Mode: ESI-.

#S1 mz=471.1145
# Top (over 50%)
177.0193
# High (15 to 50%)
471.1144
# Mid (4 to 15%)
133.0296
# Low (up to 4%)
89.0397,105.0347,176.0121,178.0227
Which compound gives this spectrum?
[M-H]- of C20H24O13; a weak lead is O=c1ccc2cc(OC3OC(COC4OCC(O)(CO)C4O)C(O)C(O)C3O)c(O)cc2o1 or something close to it. Collision energy 27.5.
Annotated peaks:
471.1144: precursor
177.0193: C9H5O4-
133.0296: C8H5O2-
Ranked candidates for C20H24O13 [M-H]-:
O=c1ccc2cc(OC3OC(COC4OCC(O)(CO)C4O)C(O)C(O)C3O)c(O)cc2o1 (0.07)
O=c1ccc2cc(O)c(OC3OC(COC4OCC(O)(CO)C4O)C(O)C(O)C3O)cc2o1 (0.04)
none of these (0.89)

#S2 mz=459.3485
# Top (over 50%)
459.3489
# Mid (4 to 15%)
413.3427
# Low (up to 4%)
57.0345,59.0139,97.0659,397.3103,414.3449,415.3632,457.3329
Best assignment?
Losses from the precursor: CH2O2 to 413.3427. Low-mass fragments fit 97.0659 C6H9O-, 59.0139 C2H3O2-, 57.0345 C3H5O-. No confident formula. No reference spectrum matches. Collision energy 27.5.

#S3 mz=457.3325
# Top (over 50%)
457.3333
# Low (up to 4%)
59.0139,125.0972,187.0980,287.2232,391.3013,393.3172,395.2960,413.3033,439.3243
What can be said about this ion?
Ion C29H45O4-, likely [M-H]- of C29H46O4; structure open. Collision energy 27.5.
Annotated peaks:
457.3333: precursor
395.2960: C27H39O2- loss of C2H6O2
393.3172: C28H41O- loss of CH2O2 + H2O
391.3013: C28H39O- loss of CH6O3
287.2232: C16H31O4-
187.0980: C9H15O4-
125.0972: C8H13O-
59.0139: C2H3O2-

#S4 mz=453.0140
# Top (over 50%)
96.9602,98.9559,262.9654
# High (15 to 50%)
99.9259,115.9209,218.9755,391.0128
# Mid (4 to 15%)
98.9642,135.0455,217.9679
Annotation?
Reads as inorganic or metal-containing ion. Collision energy 27.5.

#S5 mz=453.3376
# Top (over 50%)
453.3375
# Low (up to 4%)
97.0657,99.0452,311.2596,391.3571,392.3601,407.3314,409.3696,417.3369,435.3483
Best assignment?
The ion is C30H45O3-. Collision energy 27.5.

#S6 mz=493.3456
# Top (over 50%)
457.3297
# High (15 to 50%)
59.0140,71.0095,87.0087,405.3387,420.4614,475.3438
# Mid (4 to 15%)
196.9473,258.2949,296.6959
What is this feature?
Low-mass fragments fit 87.0087 C3H3O3-, 59.0140 C2H3O2-. No confident formula. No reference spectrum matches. Collision energy 27.5.

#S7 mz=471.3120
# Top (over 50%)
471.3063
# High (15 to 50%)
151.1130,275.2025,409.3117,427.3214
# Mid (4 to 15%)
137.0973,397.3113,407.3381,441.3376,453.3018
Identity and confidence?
Losses from the precursor: H2O to 453.3018, C2H2O3 to 397.3113. Formula candidates: C29H43O5-, score 0.93. Assuming C29H43O5-: fragments: 453.3018 C29H41O4-, 409.3117 C28H41O2-, 397.3113 C27H41O2-, 275.2025 C18H27O2-, 151.1130 C10H15O-, 137.0973 C9H13O-. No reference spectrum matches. Collision energy 27.5.

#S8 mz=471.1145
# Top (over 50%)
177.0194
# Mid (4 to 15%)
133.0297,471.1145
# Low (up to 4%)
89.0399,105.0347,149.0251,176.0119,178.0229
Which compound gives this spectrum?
[M-H]- of C20H24O13; a weak lead is O=c1ccc2cc(OC3OC(COC4OCC(O)(CO)C4O)C(O)C(O)C3O)c(O)cc2o1 or something close to it. Class: Coumarins and derivatives. Collision energy 27.5.
Annotated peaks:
471.1145: precursor
177.0194: C9H5O4-
133.0297: C8H5O2-
Ranked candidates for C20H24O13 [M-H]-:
O=c1ccc2cc(OC3OC(COC4OCC(O)(CO)C4O)C(O)C(O)C3O)c(O)cc2o1 (0.07)
O=c1ccc2cc(O)c(OC3OC(COC4OCC(O)(CO)C4O)C(O)C(O)C3O)cc2o1 (0.04)
none of these (0.89)

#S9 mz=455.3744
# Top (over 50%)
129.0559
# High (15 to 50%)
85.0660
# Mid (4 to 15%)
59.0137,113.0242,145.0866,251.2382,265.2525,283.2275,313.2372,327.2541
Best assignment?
Tentative composition C27H51O5-. Collision energy 27.5.
Annotated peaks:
327.2541: C19H35O4-
283.2275: C17H31O3-
251.2382: C17H31O-
145.0866: C7H13O3-
129.0559: C6H9O3-
113.0242: C5H5O3-
85.0660: C5H9O-
59.0137: C2H3O2-

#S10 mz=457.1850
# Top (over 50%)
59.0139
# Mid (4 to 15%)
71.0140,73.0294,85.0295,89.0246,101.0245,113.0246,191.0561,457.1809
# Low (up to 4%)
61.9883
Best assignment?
Low-mass fragments fit 101.0245 C4H5O3-, 89.0246 C3H5O3-, 73.0294 C3H5O2-, 71.0140 C3H3O2-, 59.0139 C2H3O2-. No confident formula. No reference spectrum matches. Collision energy 27.5.

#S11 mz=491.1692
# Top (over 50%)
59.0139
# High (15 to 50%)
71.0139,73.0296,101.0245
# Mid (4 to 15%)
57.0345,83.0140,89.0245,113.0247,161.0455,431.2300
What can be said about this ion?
Tentative composition C22H32ClO10-. Collision energy 27.5.
Annotated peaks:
161.0455: C6H9O5-
113.0247: C5H5O3-
101.0245: C4H5O3-
89.0245: C3H5O3-
83.0140: C4H3O2-
73.0296: C3H5O2-
71.0139: C3H3O2-
59.0139: C2H3O2-
57.0345: C3H5O-

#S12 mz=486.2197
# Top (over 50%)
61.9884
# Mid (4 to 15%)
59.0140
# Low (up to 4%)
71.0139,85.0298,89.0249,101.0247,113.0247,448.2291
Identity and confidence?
Formula candidates: C19H36NO13-, score 0.88. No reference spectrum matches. Collision energy 27.5.

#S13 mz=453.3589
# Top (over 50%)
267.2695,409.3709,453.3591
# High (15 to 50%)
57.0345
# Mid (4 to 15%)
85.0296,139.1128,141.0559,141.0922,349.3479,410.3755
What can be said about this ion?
Ion C27H49O5-, likely [M-H]- of C27H50O5; structure open. Collision energy 27.5.
Annotated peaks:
453.3591: precursor
349.3479: C24H45O-
267.2695: C18H35O-
141.0922: C8H13O2-
141.0559: C7H9O3-
139.1128: C9H15O-
85.0296: C4H5O2-
57.0345: C3H5O-

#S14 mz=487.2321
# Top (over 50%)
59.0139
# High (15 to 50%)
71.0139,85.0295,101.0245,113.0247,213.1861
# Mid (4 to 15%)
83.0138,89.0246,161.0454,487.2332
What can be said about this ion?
Low-mass fragments fit 113.0247 C5H5O3-, 101.0245 C4H5O3-, 89.0246 C3H5O3-, 85.0295 C4H5O2-, 83.0138 C4H3O2-, 71.0139 C3H3O2-, 59.0139 C2H3O2-. No confident formula. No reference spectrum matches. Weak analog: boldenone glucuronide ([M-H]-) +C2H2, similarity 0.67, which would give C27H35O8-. Collision energy 27.5.

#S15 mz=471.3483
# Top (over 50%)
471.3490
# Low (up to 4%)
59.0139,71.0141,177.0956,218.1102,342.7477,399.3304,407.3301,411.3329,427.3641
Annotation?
Tentative composition C30H47O4-. Collision energy 27.5.

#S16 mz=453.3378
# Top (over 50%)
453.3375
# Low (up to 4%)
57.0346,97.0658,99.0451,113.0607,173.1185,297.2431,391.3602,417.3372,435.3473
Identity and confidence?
Tentative composition C30H45O3-. Collision energy 27.5.
Annotated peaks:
453.3375: precursor
173.1185: C9H17O3-
113.0607: C6H9O2-
99.0451: C5H7O2-
97.0658: C6H9O-
57.0346: C3H5O-

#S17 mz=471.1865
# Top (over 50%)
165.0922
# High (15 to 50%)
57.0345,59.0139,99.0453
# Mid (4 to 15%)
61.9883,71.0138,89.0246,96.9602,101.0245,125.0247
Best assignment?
[M-H]- of C22H32O11; a weak lead is CC(CCc1ccc(O)cc1)OC1OC(COC(=O)CC(C)(O)CC(=O)O)C(O)C(O)C1O or something close to it. Collision energy 27.5.
Annotated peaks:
165.0922: C10H13O2-
125.0247: C6H5O3-
101.0245: C4H5O3-
99.0453: C5H7O2-
89.0246: C3H5O3-
71.0138: C3H3O2-
59.0139: C2H3O2-
57.0345: C3H5O-
Ranked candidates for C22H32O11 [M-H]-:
CC(CCc1ccc(O)cc1)OC1OC(COC(=O)CC(C)(O)CC(=O)O)C(O)C(O)C1O (0.40)
none of these (0.60)

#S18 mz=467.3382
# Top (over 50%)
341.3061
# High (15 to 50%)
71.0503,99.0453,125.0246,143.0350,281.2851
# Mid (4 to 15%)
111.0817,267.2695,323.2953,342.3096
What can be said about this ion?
Low-mass fragments fit 143.0350 C6H7O4-, 125.0246 C6H5O3-, 99.0453 C5H7O2-, 71.0503 C4H7O-. No confident formula. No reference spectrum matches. Collision energy 27.5.

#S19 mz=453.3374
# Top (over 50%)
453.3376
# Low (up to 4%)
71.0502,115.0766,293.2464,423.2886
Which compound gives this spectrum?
Tentative composition C30H45O3-. Collision energy 27.5.
Annotated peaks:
453.3376: precursor
115.0766: C6H11O2-
71.0502: C4H7O-

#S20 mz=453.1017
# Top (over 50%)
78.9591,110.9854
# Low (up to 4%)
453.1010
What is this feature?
Tentative composition C13H26O15P-. Collision energy 27.5.
Annotated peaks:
453.1010: precursor
110.9854: CH4O4P-
78.9591: O3P-

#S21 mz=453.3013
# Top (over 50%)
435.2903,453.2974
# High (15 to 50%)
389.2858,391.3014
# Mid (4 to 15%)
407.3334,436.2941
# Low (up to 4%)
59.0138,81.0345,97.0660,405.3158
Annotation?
Losses from the precursor: CH2O2 + H2O to 389.2858. Formula candidates: C29H41O4-, score 0.97. Assuming C29H41O4-: main product ions: 435.2903 C29H39O3-, 391.3014 C28H39O-, 389.2858 C28H37O-. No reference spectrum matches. Collision energy 27.5.

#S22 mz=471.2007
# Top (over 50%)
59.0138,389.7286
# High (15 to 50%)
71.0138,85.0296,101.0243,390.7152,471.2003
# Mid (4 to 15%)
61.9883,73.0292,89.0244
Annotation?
Low-mass fragments fit 101.0243 C4H5O3-, 89.0244 C3H5O3-, 85.0296 C4H5O2-, 73.0292 C3H5O2-, 71.0138 C3H3O2-, 59.0138 C2H3O2-. No confident formula. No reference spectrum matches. Collision energy 27.5.

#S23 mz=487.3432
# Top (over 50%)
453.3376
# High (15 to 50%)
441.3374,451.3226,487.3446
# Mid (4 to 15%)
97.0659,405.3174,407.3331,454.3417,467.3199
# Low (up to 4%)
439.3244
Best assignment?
The ion is C30H47O5-. Collision energy 27.5.

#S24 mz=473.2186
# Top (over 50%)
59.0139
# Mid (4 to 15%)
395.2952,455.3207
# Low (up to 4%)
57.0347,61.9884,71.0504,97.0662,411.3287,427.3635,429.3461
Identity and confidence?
Low-mass fragments fit 59.0139 C2H3O2-. Formula candidates: C26H33O8-, score 0.70. If right, neutral C26H34O8, [M-H]-. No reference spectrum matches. Collision energy 27.5.

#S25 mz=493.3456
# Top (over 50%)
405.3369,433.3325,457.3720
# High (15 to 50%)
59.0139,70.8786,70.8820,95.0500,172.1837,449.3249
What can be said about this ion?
Ion C30H50ClO3-, likely [M+Cl]- of C30H50O3; structure open. Collision energy 27.5.

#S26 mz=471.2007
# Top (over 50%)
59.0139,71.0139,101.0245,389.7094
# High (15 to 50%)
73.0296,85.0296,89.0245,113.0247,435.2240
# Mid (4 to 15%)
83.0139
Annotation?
Ion C20H36ClO10-, likely [M+Cl]- of C20H36O10; structure open. Class: Fatty Acyls. Collision energy 27.5.
Annotated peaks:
435.2240: C20H35O10- loss of HCl
113.0247: C5H5O3-
101.0245: C4H5O3-
89.0245: C3H5O3-
85.0296: C4H5O2-
83.0139: C4H3O2-
73.0296: C3H5O2-
71.0139: C3H3O2-
59.0139: C2H3O2-

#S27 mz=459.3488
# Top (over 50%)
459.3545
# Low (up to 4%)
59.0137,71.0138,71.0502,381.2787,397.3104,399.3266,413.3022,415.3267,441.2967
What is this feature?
Low-mass fragments fit 71.0502 C4H7O-, 71.0138 C3H3O2-, 59.0137 C2H3O2-. No confident formula. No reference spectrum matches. Collision energy 27.5.

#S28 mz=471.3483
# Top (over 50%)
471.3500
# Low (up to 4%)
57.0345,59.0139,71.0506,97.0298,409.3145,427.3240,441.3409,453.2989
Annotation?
Tentative composition C30H47O4-. Collision energy 27.5.

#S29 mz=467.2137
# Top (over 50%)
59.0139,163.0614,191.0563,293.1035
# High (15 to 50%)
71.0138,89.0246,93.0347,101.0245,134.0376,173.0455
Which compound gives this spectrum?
Tentative composition C20H35O12-. Collision energy 27.5.
Annotated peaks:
191.0563: C7H11O6-
173.0455: C7H9O5-
163.0614: C6H11O5-
134.0376: C8H6O2-•
101.0245: C4H5O3-
93.0347: C6H5O-
89.0246: C3H5O3-
71.0138: C3H3O2-
59.0139: C2H3O2-

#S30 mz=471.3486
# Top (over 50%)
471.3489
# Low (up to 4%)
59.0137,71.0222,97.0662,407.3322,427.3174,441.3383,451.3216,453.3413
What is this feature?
The ion is C30H47O4-. Collision energy 27.5.

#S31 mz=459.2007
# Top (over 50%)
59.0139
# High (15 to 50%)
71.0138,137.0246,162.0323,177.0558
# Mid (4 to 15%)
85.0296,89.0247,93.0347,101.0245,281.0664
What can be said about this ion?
Low-mass fragments fit 101.0245 C4H5O3-, 93.0347 C6H5O-, 89.0247 C3H5O3-, 85.0296 C4H5O2-, 71.0138 C3H3O2-, 59.0139 C2H3O2-. No confident formula. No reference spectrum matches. Collision energy 27.5.

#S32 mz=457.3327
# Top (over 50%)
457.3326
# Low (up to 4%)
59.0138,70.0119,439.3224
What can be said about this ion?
Tentative composition C29H45O4-. Collision energy 27.5.

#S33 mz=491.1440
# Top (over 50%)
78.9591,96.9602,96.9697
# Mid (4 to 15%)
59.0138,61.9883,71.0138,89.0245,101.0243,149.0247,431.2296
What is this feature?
Low-mass fragments fit 89.0245 C3H5O3-, 71.0138 C3H3O2-, 59.0138 C2H3O2-. No confident formula. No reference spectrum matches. Collision energy 27.5.

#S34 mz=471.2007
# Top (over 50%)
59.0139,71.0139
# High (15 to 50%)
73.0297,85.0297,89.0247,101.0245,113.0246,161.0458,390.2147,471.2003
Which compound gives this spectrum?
Ion C20H36ClO10-, likely [M+Cl]- of C20H36O10; structure open. Collision energy 27.5.
Annotated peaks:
471.2003: precursor
161.0458: C6H9O5-
113.0246: C5H5O3-
101.0245: C4H5O3-
89.0247: C3H5O3-
85.0297: C4H5O2-
73.0297: C3H5O2-
71.0139: C3H3O2-
59.0139: C2H3O2-

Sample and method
Source given for the study: Ilex latifolia
MS platform: Q Exactive
Data set: Reference metabolome of Ilex latifolia, several tissues, redundant spectra removed
